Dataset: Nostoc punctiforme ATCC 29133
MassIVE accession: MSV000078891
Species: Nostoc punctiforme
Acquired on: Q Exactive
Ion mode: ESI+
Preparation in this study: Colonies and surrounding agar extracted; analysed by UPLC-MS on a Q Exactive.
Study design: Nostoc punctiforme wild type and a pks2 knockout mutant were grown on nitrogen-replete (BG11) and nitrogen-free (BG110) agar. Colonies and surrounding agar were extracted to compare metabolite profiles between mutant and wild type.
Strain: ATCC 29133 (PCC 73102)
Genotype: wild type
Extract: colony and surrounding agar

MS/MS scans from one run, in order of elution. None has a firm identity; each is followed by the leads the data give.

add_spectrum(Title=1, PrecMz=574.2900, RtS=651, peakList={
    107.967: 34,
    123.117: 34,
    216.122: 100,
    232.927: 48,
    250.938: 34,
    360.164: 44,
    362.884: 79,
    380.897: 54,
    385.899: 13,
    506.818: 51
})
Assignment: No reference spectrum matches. No confident formula. Fragments with one fitting formula: 123.117 C9H15+.

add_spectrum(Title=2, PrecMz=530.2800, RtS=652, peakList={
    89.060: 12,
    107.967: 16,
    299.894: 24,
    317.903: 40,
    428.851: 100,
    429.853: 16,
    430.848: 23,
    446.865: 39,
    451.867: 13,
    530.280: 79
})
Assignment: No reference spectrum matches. No confident formula. Fragments with one fitting formula: 89.060 C4H9O2+.

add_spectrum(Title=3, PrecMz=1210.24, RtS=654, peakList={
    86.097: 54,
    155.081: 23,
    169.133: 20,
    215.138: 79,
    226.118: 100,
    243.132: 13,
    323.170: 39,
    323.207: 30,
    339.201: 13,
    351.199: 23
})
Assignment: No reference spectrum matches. No confident formula. Fragments with one fitting formula: 86.097 C5H12N+.
